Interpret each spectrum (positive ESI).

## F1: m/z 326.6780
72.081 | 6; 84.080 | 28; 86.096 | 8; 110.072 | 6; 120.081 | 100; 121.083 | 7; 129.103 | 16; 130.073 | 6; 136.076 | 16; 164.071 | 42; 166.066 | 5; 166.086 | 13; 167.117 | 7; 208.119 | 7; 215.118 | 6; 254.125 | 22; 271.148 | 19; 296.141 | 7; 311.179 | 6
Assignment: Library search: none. No confident formula. By mass alone: 120.081 C8H10N+, 86.096 C5H12N+, 84.080 C5H10N+, 72.081 C4H10N+. Commonly read as 120.081 (phenylalanine immonium), 84.080 (lysine or pipecolate immonium), though other structures fit. tR 3.1 min.

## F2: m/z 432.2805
70.064 | 9 C4H8N+; 72.081 | 6 C4H10N+; 84.045 | 8 C4H6NO+; 84.082 | 9; 86.096 | 9 C5H12N+; 89.060 | 86 C4H9O2+; 102.053 | 7; 110.070 | 12; 112.087 | 6; 115.086 | 4; 120.080 | 12 C8H10N+; 129.101 | 36; 131.067 | 5; 133.085 | 100 C6H13O3+; 134.089 | 5; 136.075 | 15 C8H10NO+; 141.102 | 6; 143.117 | 5; 157.062 | 4; 157.106 | 6; 173.127 | 5; 177.112 | 38 C8H17O4+; 178.120 | 7; 187.144 | 12; 193.132 | 6; 197.132 | 4 C15H17+; 215.137 | 11; 217.132 | 5; 221.140 | 9; 270.123 | 5; 288.135 | 4; 300.140 | 4; 316.168 | 4; 357.052 | 4; 371.232 | 6; 415.257 | 8
Assignment: Ion formula probably C18H42NO10+. A better scan would help confirm this. Estimated probability 0.78. tR 2.9 min.

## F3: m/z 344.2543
70.066 | 5; 72.080 | 16 C4H10N+; 84.082 | 9 C5H10N+; 86.097 | 100 C5H12N+; 98.060 | 4 C5H8NO+; 110.070 | 7; 120.079 | 9; 129.102 | 14 C6H13N2O+; 130.062 | 4; 132.080 | 4; 132.102 | 10 C6H14NO2+; 150.094 | 4; 159.093 | 7; 173.093 | 6; 185.166 | 41; 213.162 | 5; 226.087 | 3; 229.154 | 4; 231.168 | 5; 342.162 | 4
Assignment: Likely formula C17H33N3O4 ([M+H]+, ion C17H34N3O4+). A better scan would help confirm this. Estimated probability 0.71. tR 3.1 min.
Candidates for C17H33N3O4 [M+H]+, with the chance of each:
Leu-Val-Ile, CCC(C)C(NC(=O)C(NC(=O)C(N)CC(C)C)C(C)C)C(=O)O 0.11
Ile-Val-Leu, CCC(C)C(N)C(=O)NC(C(=O)NC(CC(C)C)C(=O)O)C(C)C 0.05
Val-Ile-Leu, CCC(C)C(NC(=O)C(N)C(C)C)C(=O)NC(CC(C)C)C(=O)O 0.05
other 0.79

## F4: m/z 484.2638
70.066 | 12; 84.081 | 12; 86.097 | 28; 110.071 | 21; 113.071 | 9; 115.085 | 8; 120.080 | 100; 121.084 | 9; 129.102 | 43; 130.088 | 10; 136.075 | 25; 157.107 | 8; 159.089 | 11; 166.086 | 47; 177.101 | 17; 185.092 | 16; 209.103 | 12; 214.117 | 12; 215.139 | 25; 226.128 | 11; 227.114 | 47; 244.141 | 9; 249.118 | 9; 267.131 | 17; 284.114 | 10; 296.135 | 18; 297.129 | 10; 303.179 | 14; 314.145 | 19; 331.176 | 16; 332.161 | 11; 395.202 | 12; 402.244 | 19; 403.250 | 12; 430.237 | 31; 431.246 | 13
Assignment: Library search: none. Ranked ion formulas (unconfirmed): C23H38N3O8+, score 0.11. By mass alone: 129.102 C6H13N2O+, 120.080 C8H10N+, 113.071 C5H9N2O+, 84.081 C5H10N+. Commonly read as 120.080 (phenylalanine immonium), though other structures fit. tR 3.2 min.

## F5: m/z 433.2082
84.081 | 3; 86.096 | 31 C5H12N+; 110.070 | 6 C5H8N3+; 118.066 | 3; 120.080 | 8 C8H10N+; 129.102 | 9 C6H13N2O+; 130.064 | 8 C9H8N+; 132.081 | 5 C9H10N+; 136.075 | 4 C8H10NO+; 141.100 | 3; 143.044 | 4 C5H7N2O3+; 143.119 | 3; 144.079 | 4; 146.060 | 12 C9H8NO+; 159.091 | 17 C10H11N2+; 160.095 | 3; 165.053 | 5; 169.135 | 4; 170.059 | 3; 182.077 | 4 C4H12N3O5+; 183.111 | 7; 183.149 | 3; 187.106 | 4; 188.070 | 100 C11H10NO2+; 189.073 | 11; 201.123 | 12 C9H17N2O3+; 205.097 | 19 C11H13N2O2+; 206.099 | 4; 225.170 | 3; 229.116 | 4; 243.074 | 3; 260.103 | 4 C13H14N3O3+; 274.117 | 7; 285.086 | 6 C15H13N2O4+; 302.116 | 5; 320.122 | 17 C15H18N3O5+
Assignment: [M+H]+ of C21H28N4O6; a weak lead is CCC(C)C(N)C(=O)NC(CC(=O)O)C(=O)NC(Cc1c[nH]c2ccccc12)C(=O)O or something close to it. Likely class: Polypeptides. Estimated probability 0.59. tR 3.2 min.
Candidates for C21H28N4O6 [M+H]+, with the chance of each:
CCC(C)C(N)C(=O)NC(CC(=O)O)C(=O)NC(Cc1c[nH]c2ccccc12)C(=O)O 0.59
other 0.41

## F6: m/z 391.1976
72.080 | 13 C4H10N+; 84.080 | 12 C5H10N+; 86.097 | 11 C5H12N+; 90.054 | 5 C3H8NO2+; 110.071 | 6 C5H8N3+; 112.088 | 5; 116.072 | 5; 120.082 | 21; 129.102 | 24 C6H13N2O+; 130.064 | 11 C9H8N+; 136.076 | 5 C8H10NO+; 146.059 | 10 C9H8NO+; 159.092 | 21 C10H11N2+; 159.112 | 30 C7H15N2O2+; 160.097 | 7; 183.094 | 6; 187.106 | 5; 188.070 | 100 C11H10NO2+; 189.072 | 12; 201.118 | 8; 205.097 | 44 C11H13N2O2+; 206.103 | 12; 210.093 | 6; 211.127 | 4; 226.155 | 7 C11H20N3O2+; 244.102 | 4; 246.124 | 6 C13H16N3O2+; 247.147 | 4; 251.146 | 4; 255.107 | 9; 256.102 | 6; 261.080 | 5; 292.130 | 17; 293.122 | 5
Assignment: [M+H]+ of C19H26N4O5; a weak lead is CC(C)C(NC(=O)C(N)CO)C(=O)NC(Cc1c[nH]c2ccccc12)C(=O)O or something close to it. Estimated probability 0.52. tR 2.9 min.
Candidates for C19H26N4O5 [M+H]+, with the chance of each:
CC(C)C(N)C(=O)NC(CO)C(=O)NC(Cc1c[nH]c2ccccc12)C(=O)O 0.21
CC(C)C(NC(=O)C(N)CO)C(=O)NC(Cc1c[nH]c2ccccc12)C(=O)O 0.03
other 0.76

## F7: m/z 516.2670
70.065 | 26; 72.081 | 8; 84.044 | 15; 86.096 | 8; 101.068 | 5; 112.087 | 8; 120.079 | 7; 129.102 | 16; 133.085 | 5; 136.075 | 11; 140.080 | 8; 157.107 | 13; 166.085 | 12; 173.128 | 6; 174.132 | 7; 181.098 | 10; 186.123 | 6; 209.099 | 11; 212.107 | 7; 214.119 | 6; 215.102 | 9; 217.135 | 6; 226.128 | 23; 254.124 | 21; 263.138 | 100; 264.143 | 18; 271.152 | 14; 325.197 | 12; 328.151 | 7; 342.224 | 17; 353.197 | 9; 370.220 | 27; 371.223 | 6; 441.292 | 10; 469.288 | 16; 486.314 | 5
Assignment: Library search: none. No confident formula. By mass alone: 173.128 C8H17N2O2+, 129.102 C6H13N2O+, 86.096 C5H12N+, 84.044 C4H6NO+, 70.065 C4H8N+. Commonly read as 70.065 (proline immonium), though other structures fit. tR 3.0 min.

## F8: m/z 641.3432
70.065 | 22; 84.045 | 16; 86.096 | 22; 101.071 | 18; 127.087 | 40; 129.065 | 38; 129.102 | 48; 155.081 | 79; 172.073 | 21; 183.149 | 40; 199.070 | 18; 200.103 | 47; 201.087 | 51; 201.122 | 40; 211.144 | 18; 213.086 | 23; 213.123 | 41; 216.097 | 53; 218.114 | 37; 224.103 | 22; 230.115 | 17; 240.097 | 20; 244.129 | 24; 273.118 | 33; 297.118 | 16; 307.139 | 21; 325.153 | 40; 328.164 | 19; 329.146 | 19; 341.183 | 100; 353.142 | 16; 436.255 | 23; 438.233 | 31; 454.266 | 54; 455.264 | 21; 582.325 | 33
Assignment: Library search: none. No confident formula. By mass alone: 129.065 C5H9N2O2+, 127.087 C6H11N2O+, 101.071 C4H9N2O+, 86.096 C5H12N+, 70.065 C4H8N+. Commonly read as 86.096 (leucine or isoleucine immonium), 70.065 (proline immonium), though other structures fit. tR 3.0 min.

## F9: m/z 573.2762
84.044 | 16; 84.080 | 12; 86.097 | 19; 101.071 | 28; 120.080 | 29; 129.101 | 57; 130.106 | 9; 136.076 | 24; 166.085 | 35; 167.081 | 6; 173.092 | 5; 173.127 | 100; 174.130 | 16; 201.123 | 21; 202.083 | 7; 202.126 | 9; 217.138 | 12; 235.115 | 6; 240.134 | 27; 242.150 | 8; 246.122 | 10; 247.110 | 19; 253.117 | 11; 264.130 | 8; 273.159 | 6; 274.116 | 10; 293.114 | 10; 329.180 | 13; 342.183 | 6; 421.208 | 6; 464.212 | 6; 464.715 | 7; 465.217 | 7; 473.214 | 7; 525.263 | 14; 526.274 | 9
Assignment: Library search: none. No confident formula. By mass alone: 136.076 C8H10NO+, 120.080 C8H10N+, 101.071 C4H9N2O+, 84.080 C5H10N+, 84.044 C4H6NO+. Commonly read as 136.076 (tyrosine immonium), 120.080 (phenylalanine immonium), 84.044 (glutamate or glutamine fragment), though other structures fit. tR 2.9 min.

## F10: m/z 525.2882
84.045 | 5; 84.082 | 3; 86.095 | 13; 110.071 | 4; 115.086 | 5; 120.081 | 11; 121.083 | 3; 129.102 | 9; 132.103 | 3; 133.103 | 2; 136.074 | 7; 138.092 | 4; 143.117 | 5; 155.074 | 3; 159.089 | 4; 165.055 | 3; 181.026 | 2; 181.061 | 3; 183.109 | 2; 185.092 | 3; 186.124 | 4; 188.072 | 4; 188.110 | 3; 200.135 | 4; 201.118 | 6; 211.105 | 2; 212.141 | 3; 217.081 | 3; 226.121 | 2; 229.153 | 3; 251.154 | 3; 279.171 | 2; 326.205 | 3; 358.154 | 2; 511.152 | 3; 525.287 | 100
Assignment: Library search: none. No confident formula. By mass alone: 138.092 C8H12NO+, 129.102 C6H13N2O+, 120.081 C8H10N+, 115.086 C5H11N2O+, 110.071 C5H8N3+. Commonly read as 120.081 (phenylalanine immonium), 110.071 (histidine immonium), though other structures fit. tR 3.2 min.

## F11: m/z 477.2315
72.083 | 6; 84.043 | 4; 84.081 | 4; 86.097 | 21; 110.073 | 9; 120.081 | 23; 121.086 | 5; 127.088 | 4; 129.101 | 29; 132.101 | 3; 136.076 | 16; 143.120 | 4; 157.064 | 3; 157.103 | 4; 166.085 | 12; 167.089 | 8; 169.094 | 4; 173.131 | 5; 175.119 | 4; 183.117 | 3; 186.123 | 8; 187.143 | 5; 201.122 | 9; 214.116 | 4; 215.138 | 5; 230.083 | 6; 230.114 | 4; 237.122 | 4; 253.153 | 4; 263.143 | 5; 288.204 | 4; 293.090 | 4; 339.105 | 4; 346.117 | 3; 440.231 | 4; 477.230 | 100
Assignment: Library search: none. No confident formula. By mass alone: 136.076 C8H10NO+, 132.101 C6H14NO2+, 84.081 C5H10N+. Commonly read as 136.076 (tyrosine immonium), though other structures fit. tR 2.9 min.

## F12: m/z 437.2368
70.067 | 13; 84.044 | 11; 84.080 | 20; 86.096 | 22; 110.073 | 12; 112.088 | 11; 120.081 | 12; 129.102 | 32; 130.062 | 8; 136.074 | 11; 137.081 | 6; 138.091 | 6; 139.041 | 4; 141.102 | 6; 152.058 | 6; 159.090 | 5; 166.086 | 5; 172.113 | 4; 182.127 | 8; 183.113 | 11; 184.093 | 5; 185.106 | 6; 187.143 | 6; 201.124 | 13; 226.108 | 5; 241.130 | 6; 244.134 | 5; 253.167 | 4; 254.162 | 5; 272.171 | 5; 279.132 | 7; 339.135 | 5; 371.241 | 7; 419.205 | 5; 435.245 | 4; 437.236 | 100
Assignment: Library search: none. No confident formula. By mass alone: 141.102 C7H13N2O+, 138.091 C8H12NO+, 129.102 C6H13N2O+, 120.081 C8H10N+, 86.096 C5H12N+, 84.080 C5H10N+, 84.044 C4H6NO+. Commonly read as 120.081 (phenylalanine immonium), 86.096 (leucine or isoleucine immonium), 84.080 (lysine or pipecolate immonium), though other structures fit. tR 3.0 min.

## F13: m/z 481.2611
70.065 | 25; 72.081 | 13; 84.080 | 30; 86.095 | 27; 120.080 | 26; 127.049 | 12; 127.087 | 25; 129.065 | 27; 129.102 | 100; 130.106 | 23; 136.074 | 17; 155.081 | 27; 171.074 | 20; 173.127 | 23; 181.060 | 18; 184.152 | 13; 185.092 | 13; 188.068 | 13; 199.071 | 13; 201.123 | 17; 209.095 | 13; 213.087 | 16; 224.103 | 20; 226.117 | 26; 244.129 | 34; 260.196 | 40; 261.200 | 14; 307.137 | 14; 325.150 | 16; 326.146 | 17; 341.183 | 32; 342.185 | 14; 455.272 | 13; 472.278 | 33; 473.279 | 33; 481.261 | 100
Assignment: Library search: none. No confident formula. By mass alone: 155.081 C7H11N2O2+, 129.102 C6H13N2O+, 129.065 C5H9N2O2+, 127.049 C5H7N2O2+, 120.080 C8H10N+, 84.080 C5H10N+, 72.081 C4H10N+, 70.065 C4H8N+. Commonly read as 120.080 (phenylalanine immonium), 84.080 (lysine or pipecolate immonium), 70.065 (proline immonium), though other structures fit. tR 3.1 min.

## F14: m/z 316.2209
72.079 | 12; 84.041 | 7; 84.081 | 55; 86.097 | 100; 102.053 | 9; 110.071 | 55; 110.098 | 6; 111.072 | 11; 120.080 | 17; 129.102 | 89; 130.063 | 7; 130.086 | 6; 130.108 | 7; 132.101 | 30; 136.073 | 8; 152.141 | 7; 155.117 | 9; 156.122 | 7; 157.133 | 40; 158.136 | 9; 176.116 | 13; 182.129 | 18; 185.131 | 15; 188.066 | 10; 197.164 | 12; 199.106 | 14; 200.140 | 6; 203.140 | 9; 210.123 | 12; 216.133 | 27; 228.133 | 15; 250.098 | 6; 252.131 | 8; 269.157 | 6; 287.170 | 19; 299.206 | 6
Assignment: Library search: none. No confident formula. By mass alone: 132.101 C6H14NO2+, 130.086 C6H12NO2+, 129.102 C6H13N2O+, 110.071 C5H8N3+, 86.097 C5H12N+. Commonly read as 110.071 (histidine immonium), 86.097 (leucine or isoleucine immonium), though other structures fit. tR 2.9 min.

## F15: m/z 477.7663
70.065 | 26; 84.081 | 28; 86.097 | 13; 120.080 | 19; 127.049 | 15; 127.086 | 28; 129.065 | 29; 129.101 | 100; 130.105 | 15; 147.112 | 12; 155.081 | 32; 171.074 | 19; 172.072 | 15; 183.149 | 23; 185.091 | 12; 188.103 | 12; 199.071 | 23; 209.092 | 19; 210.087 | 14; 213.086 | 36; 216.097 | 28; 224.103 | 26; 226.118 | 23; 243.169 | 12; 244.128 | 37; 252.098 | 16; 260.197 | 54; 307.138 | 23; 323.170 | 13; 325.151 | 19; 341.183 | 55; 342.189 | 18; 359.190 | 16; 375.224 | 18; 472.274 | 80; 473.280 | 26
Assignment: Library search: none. No confident formula. By mass alone: 155.081 C7H11N2O2+, 147.112 C6H15N2O2+, 129.065 C5H9N2O2+, 127.049 C5H7N2O2+, 86.097 C5H12N+, 84.081 C5H10N+, 70.065 C4H8N+. Commonly read as 84.081 (lysine or pipecolate immonium), 70.065 (proline immonium), though other structures fit. tR 3.1 min.

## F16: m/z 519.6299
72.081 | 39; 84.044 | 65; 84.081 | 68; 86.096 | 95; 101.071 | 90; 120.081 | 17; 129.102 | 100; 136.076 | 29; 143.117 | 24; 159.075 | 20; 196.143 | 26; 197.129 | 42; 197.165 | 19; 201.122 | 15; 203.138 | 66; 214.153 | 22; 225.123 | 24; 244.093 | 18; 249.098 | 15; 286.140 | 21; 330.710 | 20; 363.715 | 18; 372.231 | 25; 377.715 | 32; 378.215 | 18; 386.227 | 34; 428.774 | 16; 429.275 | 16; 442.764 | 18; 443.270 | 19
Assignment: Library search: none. No confident formula. By mass alone: 136.076 C8H10NO+, 129.102 C6H13N2O+, 120.081 C8H10N+, 101.071 C4H9N2O+, 86.096 C5H12N+, 84.081 C5H10N+, 84.044 C4H6NO+, 72.081 C4H10N+. Commonly read as 136.076 (tyrosine immonium), 120.081 (phenylalanine immonium), 86.096 (leucine or isoleucine immonium), though other structures fit. tR 3.1 min.

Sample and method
Source: Homo sapiens
Mass spectrometer: maXis
Preparation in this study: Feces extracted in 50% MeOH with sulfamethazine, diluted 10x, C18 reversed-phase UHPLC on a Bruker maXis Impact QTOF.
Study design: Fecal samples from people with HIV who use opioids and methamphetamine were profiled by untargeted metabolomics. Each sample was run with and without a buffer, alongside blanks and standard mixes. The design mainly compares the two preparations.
Treatment: no buffer
Method: C18 RP-UHPLC, Bruker maXis Impact
Extract: 50% methanol
Material: feces
Clinical group: HIV infection with opioid and methamphetamine addiction
Dataset: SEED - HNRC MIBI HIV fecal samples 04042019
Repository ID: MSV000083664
